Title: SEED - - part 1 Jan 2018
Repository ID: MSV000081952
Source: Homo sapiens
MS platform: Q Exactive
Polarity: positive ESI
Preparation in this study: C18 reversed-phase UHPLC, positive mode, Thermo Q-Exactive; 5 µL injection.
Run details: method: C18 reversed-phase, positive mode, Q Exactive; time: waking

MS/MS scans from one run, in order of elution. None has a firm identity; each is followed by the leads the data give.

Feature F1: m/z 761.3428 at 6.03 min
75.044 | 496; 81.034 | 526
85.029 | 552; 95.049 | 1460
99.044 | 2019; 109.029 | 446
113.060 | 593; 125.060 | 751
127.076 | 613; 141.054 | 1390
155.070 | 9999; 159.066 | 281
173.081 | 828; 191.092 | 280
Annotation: Small ions: 155.070 C8H11O3+, 141.054 C7H9O3+, 127.076 C7H11O2+, 125.060 C7H9O2+, 113.060 C6H9O2+, 99.044 C5H7O2+, 95.049 C6H7O+, 85.029 C4H5O2+, 81.034 C5H5O+.

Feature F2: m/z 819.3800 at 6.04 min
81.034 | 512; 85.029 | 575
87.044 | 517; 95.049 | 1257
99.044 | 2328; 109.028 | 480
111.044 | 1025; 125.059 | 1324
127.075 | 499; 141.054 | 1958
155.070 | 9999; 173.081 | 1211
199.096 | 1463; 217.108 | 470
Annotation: Small ions: 155.070 C8H11O3+, 141.054 C7H9O3+, 111.044 C6H7O2+, 99.044 C5H7O2+, 95.049 C6H7O+, 87.044 C4H7O2+, 85.029 C4H5O2+, 81.034 C5H5O+.

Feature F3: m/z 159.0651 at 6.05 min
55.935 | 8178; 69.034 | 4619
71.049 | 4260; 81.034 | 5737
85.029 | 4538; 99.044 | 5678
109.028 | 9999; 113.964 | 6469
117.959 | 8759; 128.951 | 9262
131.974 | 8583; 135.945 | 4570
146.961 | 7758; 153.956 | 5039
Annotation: Best ion formula, uncertain: C7H11O4+. Much of the strong signal is not assigned to this ion.

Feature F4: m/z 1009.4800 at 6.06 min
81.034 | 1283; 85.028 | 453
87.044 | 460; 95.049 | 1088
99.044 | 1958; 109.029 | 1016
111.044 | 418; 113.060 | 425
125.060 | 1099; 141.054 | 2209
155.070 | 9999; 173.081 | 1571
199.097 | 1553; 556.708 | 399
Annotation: Small ions: 155.070 C8H11O3+, 141.054 C7H9O3+, 125.060 C7H9O2+, 109.029 C6H5O2+, 99.044 C5H7O2+, 95.049 C6H7O+, 81.034 C5H5O+.

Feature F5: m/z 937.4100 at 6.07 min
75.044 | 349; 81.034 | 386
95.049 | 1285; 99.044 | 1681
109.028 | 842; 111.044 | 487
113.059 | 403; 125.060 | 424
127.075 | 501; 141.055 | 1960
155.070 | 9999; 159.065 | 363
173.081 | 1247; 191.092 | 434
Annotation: Small ions: 173.081 C8H13O4+, 155.070 C8H11O3+, 141.055 C7H9O3+, 127.075 C7H11O2+, 109.028 C6H5O2+, 99.044 C5H7O2+, 95.049 C6H7O+.

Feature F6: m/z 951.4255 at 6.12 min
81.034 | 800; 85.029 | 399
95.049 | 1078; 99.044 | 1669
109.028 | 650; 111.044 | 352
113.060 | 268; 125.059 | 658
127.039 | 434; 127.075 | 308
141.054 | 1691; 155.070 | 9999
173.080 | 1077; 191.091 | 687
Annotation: Small ions: 155.070 C8H11O3+, 141.054 C7H9O3+, 125.059 C7H9O2+, 109.028 C6H5O2+, 99.044 C5H7O2+, 95.049 C6H7O+, 81.034 C5H5O+.

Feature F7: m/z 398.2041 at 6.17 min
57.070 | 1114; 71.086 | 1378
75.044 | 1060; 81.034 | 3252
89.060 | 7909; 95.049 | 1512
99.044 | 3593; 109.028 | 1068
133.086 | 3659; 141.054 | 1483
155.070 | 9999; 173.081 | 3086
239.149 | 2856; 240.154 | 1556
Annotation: Small ions: 173.081 C8H13O4+, 155.070 C8H11O3+, 141.054 C7H9O3+, 133.086 C6H13O3+, 109.028 C6H5O2+, 99.044 C5H7O2+, 95.049 C6H7O+, 89.060 C4H9O2+, 81.034 C5H5O+, 75.044 C3H7O2+, 71.086 C5H11+, 57.070 C4H9+. Often a marker: 133.086 (polyethylene glycol unit), 89.060 (polyethylene glycol unit); isomers are possible.

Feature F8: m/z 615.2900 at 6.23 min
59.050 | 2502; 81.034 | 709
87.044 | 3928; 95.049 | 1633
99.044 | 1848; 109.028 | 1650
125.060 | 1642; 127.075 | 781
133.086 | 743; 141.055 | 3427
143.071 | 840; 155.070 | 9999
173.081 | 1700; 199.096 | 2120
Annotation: Small ions: 155.070 C8H11O3+, 143.071 C7H11O3+, 141.055 C7H9O3+, 133.086 C6H13O3+, 127.075 C7H11O2+, 125.060 C7H9O2+, 109.028 C6H5O2+, 99.044 C5H7O2+, 95.049 C6H7O+, 87.044 C4H7O2+, 81.034 C5H5O+, 59.050 C3H7O+.

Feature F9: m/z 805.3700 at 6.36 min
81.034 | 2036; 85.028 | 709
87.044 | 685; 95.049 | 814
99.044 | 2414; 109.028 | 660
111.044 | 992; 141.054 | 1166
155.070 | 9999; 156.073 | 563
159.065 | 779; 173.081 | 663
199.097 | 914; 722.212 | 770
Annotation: Small ions: 159.065 C7H11O4+, 155.070 C8H11O3+, 141.054 C7H9O3+, 111.044 C6H7O2+, 109.028 C6H5O2+, 99.044 C5H7O2+, 95.049 C6H7O+, 87.044 C4H7O2+, 85.028 C4H5O2+, 81.034 C5H5O+.

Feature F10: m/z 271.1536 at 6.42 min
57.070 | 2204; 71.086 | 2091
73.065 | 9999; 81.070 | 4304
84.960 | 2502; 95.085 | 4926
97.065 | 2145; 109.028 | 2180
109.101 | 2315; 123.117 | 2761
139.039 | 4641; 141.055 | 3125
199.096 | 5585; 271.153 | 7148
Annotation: Best ion formula, uncertain: C14H23O5+.
Assigned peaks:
  m/z 57.070 C4H9+
  m/z 71.086 C5H11+
  m/z 73.065 C4H9O+ (C10H14O4 lost)
  m/z 81.070 C6H9+ (C8H14O5 lost)
  m/z 95.085 C7H11+ (C7H12O5 lost)
  m/z 97.065 C6H9O+ (C8H14O4 lost)
  m/z 109.028 C6H5O2+ (C8H18O3 lost)
  m/z 109.101 C8H13+ (C6H10O5 lost)
  m/z 123.117 C9H15+ (C5H8O5 lost)
  m/z 139.039 C7H7O3+ (C7H16O2 lost)
  m/z 141.055 C7H9O3+ (C7H14O2 lost)
  m/z 199.096 C10H15O4+ (C4H8O lost)
  m/z 271.153 C14H23O5+ precursor

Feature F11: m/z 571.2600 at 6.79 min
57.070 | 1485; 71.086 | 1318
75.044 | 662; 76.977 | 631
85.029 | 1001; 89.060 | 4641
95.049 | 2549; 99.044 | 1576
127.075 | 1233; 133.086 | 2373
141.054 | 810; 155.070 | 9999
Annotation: Tentative formulas, best first: C24H43O15+ (95% of fragment height). Top candidate: [M+H]+ of C24H42O15. Assuming C24H43O15+: fragment formulas: 155.070 C8H11O3+, 141.054 C7H9O3+, 133.086 C6H13O3+, 127.075 C7H11O2+, 99.044 C5H7O2+, 95.049 C6H7O+, 89.060 C4H9O2+, 85.029 C4H5O2+, 75.044 C3H7O2+, 71.086 C5H11+, 57.070 C4H9+.

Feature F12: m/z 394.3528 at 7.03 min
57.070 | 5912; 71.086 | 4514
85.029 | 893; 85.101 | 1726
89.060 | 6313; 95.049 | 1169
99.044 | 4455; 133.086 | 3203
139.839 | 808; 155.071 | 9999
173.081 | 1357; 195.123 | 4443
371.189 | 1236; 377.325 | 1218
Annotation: Likely formula C21H44O5 ([M+NH4]+, ion C21H48NO5+).
Assigned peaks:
  m/z 57.070 C4H9+
  m/z 71.086 C5H11+
  m/z 85.029 C4H5O2+
  m/z 85.101 C6H13+
  m/z 95.049 C6H7O+
  m/z 99.044 C5H7O2+
  m/z 195.123 C8H19O5+ (C13H29N lost)
  m/z 377.325 C21H45O5+ (NH3 lost)
Possible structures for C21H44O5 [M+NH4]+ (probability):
  2-[2-[2-(2-tridecoxyethoxy)ethoxy]ethoxy]ethanol, CCCCCCCCCCCCCOCCOCCOCCOCCO: 0.44
  2-[2-[2-[2-(11-methyldodecoxy)ethoxy]ethoxy]ethoxy]ethanol, CC(C)CCCCCCCCCCOCCOCCOCCOCCO: 0.05
  something else: 0.51

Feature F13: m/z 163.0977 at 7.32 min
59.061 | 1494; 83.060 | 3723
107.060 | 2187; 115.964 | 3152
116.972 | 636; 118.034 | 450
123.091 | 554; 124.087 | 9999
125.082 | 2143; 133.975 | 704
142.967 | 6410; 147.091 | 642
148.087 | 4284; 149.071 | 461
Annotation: Best ion formula, uncertain: C8H11N4+. This scan alone may not settle the call.
Assigned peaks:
  m/z 59.061 C2H7N2+ (C6H4N2 lost)
  m/z 83.060 C4H7N2+ (C4H4N2 lost)
  m/z 107.060 C6H7N2+ (C2H4N2 lost)
  m/z 123.091 C7H11N2+ (CN2 lost)
  m/z 124.087 C6H10N3+ (C2HN lost)
  m/z 125.082 C5H9N4+ (C3H2 lost)

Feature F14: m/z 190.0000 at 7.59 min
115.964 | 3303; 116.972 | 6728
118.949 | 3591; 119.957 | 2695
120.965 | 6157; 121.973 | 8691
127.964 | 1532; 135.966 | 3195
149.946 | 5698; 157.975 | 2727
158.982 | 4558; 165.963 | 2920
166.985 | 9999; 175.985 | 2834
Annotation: Reads as inorganic or metal-containing ion.
